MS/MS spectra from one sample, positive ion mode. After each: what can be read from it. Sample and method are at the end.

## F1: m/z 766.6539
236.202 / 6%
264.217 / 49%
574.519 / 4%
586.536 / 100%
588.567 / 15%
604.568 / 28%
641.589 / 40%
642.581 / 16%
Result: The ion is C46H88NO7+. This scan alone may not settle the call. Elutes at 23.6 min.

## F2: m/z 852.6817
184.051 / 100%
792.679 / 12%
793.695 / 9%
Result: Best ion formula, uncertain: C50H95NO7P+. This scan alone may not settle the call. Elutes at 23.8 min.
Annotated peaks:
  184.051 C12H8O2+•

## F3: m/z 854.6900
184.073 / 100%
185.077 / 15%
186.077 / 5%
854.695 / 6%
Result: Probably PC O-42:4, C50H94NO7P, as [M+H]+. What was isolated is the M+2 isotope of that ion. Elutes at 23.9 min.

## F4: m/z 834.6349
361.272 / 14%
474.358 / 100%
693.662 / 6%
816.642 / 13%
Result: Best ion formula, uncertain: C49H89NO7P+. Elutes at 23.9 min.
Annotated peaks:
  361.272 C23H37O3+
  474.358 C29H48NO4+

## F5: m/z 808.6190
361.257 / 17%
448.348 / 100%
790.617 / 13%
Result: The ion is C47H87NO7P+. This scan alone may not settle the call. Elutes at 24.0 min.

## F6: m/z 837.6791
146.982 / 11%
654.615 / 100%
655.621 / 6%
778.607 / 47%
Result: Probably SM 42:1;O2, C47H95N2O6P, as [M+Na]+. Elutes at 24.0 min.
Annotated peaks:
  146.982 C2H5NaO4P+
  778.607 C44H86NNaO6P+ (C3H9N lost)

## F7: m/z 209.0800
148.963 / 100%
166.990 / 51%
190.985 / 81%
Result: Likely siloxane background ion. This scan alone may not settle the call. Elutes at 24.1 min.

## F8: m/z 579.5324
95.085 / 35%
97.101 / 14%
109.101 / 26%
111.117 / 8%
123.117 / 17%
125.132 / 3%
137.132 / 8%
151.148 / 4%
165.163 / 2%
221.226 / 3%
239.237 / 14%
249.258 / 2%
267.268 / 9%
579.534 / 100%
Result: Best ion formula, uncertain: C37H71O4+. Elutes at 24.1 min.
Annotated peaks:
  95.085 C7H11+
  97.101 C7H13+
  109.101 C8H13+
  111.117 C8H15+
  123.117 C9H15+
  125.132 C9H17+
  137.132 C10H17+
  151.148 C11H19+
  165.163 C12H21+
  221.226 C16H29+
  239.237 C16H31O+
  249.258 C18H33+
  267.268 C18H35O+
  579.534 C37H71O4+ (precursor)

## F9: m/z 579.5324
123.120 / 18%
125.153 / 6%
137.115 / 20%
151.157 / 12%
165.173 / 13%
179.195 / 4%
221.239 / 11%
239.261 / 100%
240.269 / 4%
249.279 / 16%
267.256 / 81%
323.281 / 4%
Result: The ion is C37H71O4+. This scan alone may not settle the call. Elutes at 24.1 min.

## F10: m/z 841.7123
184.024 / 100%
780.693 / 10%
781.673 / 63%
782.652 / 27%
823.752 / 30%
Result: The ion is C49H98N2O6P+. This scan alone may not settle the call. Elutes at 24.1 min.

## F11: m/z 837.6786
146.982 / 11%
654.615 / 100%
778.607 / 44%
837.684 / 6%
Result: Probably SM 42:1;O2, C47H95N2O6P, as [M+Na]+. Elutes at 24.3 min.
Annotated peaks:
  146.982 C2H5NaO4P+
  778.607 C44H86NNaO6P+ (C3H9N lost)
  837.684 C47H95N2NaO6P+ (precursor)

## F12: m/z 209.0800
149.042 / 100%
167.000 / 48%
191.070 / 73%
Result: C11H13O4+; most likely C11H12O4 as [M+H]+. No structure assigned. Some main peaks are unassigned, so the spectrum may be mixed. Elutes at 24.3 min.

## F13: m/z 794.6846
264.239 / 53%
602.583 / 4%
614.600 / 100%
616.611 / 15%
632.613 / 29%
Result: Probably HexCer 42:1;O2, C48H93NO8, as [M+H-H2O]+. This scan alone may not settle the call. Elutes at 24.3 min.
Annotated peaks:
  614.600 C42H78O2+•
  632.613 C45H78N+

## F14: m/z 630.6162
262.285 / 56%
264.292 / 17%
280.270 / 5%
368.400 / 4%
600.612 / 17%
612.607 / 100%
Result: C42H80NO2+; most likely C42H81NO3 as [M+H-H2O]+. No structure assigned. This scan alone may not settle the call. Elutes at 24.5 min.
Annotated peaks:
  612.607 C42H78NO+ (H2O lost)

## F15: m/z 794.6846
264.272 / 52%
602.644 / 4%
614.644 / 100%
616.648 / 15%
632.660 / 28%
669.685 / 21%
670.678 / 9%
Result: The ion is C48H92NO7+. This scan alone may not settle the call. Elutes at 24.5 min.

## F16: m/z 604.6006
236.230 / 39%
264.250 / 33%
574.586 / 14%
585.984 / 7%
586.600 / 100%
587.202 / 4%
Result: Best ion formula, uncertain: C40H78NO2+. Some main peaks are unassigned, so the spectrum may be mixed. Elutes at 24.6 min.

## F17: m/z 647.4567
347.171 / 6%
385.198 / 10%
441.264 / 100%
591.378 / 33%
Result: The ion is C42H64O3P+. This scan alone may not settle the call. Elutes at 24.6 min.

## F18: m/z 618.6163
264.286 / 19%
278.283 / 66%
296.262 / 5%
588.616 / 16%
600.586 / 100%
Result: Best ion formula, uncertain: C41H80NO2+. Elutes at 24.7 min.

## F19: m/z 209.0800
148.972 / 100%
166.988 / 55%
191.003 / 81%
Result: The ion is C11H13O4+. This scan alone may not settle the call. Some main peaks are unassigned, so the spectrum may be mixed. Elutes at 24.8 min.

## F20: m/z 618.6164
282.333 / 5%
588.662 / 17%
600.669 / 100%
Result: Likely inorganic or metal-containing ion. Elutes at 24.9 min.

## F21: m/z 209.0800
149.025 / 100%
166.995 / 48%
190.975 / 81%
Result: Best ion formula, uncertain: C11H13O4+. Some main peaks are unassigned, so the spectrum may be mixed. Elutes at 24.9 min.

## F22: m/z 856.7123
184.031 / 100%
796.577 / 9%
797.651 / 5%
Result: Probably PC O-42:2, C50H98NO7P, as [M+H]+. This scan alone may not settle the call. Elutes at 24.9 min.

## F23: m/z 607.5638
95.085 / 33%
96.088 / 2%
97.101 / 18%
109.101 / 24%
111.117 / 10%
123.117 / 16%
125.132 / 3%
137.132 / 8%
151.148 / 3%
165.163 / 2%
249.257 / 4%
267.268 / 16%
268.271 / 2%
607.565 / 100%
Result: The ion is C39H75O4+. Class: Glycerolipids. Elutes at 24.9 min.
Annotated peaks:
  95.085 C7H11+
  97.101 C7H13+
  109.101 C8H13+
  111.117 C8H15+
  123.117 C9H15+
  125.132 C9H17+
  137.132 C10H17+
  151.148 C11H19+
  165.163 C12H21+
  249.257 C18H33+
  267.268 C18H35O+
  607.565 C39H75O4+ (precursor)

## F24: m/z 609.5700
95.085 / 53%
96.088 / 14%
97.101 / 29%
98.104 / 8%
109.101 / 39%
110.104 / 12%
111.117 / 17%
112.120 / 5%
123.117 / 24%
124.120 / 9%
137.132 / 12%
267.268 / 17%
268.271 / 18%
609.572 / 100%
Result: Formula candidates: C41H73N2O+, score 0.34. By mass alone: 137.132 C10H17+, 123.117 C9H15+, 111.117 C8H15+, 109.101 C8H13+, 97.101 C7H13+, 95.085 C7H11+. Elutes at 25.0 min.

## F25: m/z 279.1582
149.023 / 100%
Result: C16H23O4+; most likely C16H22O4 as [M+H]+. No structure assigned. Class: Benzene and substituted derivatives. Elutes at 25.0 min.
Chance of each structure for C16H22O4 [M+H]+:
  0.29 Dibutyl phthalate, CCCCOC(=O)c1ccccc1C(=O)OCCCC
  0.08 Diisobutyl phthalate, CC(C)COC(=O)c1ccccc1C(=O)OCC(C)C
  0.06 Octyl hydrogen phthalate, CCCCCCCCOC(=O)c1ccccc1C(=O)O
  0.57 none of these
Annotated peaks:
  149.023 C8H5O3+

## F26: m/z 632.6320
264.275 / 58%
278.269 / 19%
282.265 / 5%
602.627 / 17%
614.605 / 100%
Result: Best ion formula, uncertain: C42H82NO2+. This scan alone may not settle the call. Elutes at 25.1 min.

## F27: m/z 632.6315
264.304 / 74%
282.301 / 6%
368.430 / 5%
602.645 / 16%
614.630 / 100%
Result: Best ion formula, uncertain: C42H82NO2+. This scan alone may not settle the call. Elutes at 25.2 min.

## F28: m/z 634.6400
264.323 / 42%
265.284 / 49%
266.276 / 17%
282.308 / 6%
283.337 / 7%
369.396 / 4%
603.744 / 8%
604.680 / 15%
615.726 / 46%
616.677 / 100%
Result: Best ion formula, uncertain: C42H82NO2+. What was isolated is the M+2 isotope of that ion. Elutes at 25.2 min.

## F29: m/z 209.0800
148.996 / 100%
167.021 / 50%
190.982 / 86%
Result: The ion is C11H13O4+. This scan alone may not settle the call. Some main peaks are unassigned, so the spectrum may be mixed. Elutes at 25.3 min.

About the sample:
Species: Homo sapiens
MS platform: LTQ Velos ETD
Preparation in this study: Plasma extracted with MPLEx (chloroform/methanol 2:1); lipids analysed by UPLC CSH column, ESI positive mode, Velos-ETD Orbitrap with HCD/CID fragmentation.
Method: LC-MS/MS lipidomics, positive mode
Clinical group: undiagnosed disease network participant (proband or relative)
Material: blood plasma
Study: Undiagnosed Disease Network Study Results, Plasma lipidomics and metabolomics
